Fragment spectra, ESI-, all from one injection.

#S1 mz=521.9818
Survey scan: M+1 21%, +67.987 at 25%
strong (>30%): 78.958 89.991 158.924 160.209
C10H15N5O14P3-; most likely C10H16N5O14P3 as [M-H]-. No structure assigned. Much of the strong signal is not assigned to this ion. Retention time: 12.7 min. Energy setting: 35.

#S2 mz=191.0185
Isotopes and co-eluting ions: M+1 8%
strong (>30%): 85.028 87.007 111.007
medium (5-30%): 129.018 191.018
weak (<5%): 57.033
Tentative composition C6H7O7-. This spectrum alone may not be enough to confirm it. Retention time: 12.7 min. Energy setting: 35.

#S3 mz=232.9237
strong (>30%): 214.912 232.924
Reads as inorganic or metal-containing ion. This scan alone may not settle the call. Estimated probability 0.78. Retention time: 12.1 min. Energy setting: 35.

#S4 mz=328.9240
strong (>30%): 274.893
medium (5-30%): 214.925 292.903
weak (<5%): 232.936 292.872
Reads as inorganic or metal-containing ion. Estimated probability 0.80. Retention time: 13.0 min. Energy setting: 40.

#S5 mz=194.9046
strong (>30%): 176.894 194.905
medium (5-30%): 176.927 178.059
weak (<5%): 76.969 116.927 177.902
Reads as inorganic or metal-containing ion. Estimated probability 0.80. Retention time: 12.6 min. Energy setting: 35.

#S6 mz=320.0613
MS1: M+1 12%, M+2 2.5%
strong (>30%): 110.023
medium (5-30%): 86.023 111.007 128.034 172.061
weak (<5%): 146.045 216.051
Tentative composition C11H14NO10-. Another ion of the same compound would help confirm this. Retention time: 12.4 min. Energy setting: 40.

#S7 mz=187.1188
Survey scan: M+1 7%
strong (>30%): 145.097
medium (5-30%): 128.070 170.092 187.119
C7H15N4O2-; most likely C7H16N4O2 as [M-H]-. No structure assigned. Retention time: 12.7 min. Energy setting: 35.

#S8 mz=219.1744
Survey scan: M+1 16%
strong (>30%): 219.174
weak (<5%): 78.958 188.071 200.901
Tentative composition C15H23O-. Retention time: 12.1 min. Energy setting: 35.

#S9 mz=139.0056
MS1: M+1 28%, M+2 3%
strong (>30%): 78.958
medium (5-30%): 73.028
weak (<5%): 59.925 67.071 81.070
Reads as inorganic or metal-containing ion. Estimated probability 0.65. Retention time: 12.2 min. Energy setting: 35.

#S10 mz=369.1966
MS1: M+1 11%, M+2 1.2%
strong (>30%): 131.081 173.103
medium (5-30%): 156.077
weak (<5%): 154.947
Formula: undetermined. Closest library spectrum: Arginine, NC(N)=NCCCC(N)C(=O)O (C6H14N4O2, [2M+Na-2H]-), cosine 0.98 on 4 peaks; too weak to name it. Retention time: 12.3 min. Energy setting: 35.

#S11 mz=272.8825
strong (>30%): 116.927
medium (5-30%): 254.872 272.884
Reads as inorganic or metal-containing ion. Estimated probability 0.80. Retention time: 12.8 min. Energy setting: 35.

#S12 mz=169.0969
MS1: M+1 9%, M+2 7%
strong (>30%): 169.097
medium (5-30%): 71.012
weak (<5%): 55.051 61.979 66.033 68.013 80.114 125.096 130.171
Tentative composition C8H13N2O2-. This spectrum alone may not be enough to confirm it. Retention time: 12.0 min. Energy setting: 35.

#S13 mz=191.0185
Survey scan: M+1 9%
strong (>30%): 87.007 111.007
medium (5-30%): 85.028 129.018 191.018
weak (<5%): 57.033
Tentative composition C6H7O7-. This spectrum alone may not be enough to confirm it. Retention time: 12.3 min. Energy setting: 35.

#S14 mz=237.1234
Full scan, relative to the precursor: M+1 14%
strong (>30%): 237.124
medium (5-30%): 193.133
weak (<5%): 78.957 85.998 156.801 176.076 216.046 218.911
Tentative composition C12H17N2O3-. This scan alone may not settle the call. Retention time: 12.4 min. Energy setting: 35.

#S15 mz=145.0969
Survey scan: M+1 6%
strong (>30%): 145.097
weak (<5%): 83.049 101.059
Composition C6H13N2O2-; not identified further. This scan alone may not settle the call. Retention time: 12.3 min. Energy setting: 35.

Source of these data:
Source: Mus musculus
MS platform: Thermo Q Exactive Orbitrap
Preparation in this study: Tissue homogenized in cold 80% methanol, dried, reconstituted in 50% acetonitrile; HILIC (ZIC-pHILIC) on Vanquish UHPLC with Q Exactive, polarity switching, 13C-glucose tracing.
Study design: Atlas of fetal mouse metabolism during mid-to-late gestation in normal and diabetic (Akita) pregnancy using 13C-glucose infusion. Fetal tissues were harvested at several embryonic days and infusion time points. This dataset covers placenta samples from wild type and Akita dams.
Genotype: wild type
Material: placenta
Method: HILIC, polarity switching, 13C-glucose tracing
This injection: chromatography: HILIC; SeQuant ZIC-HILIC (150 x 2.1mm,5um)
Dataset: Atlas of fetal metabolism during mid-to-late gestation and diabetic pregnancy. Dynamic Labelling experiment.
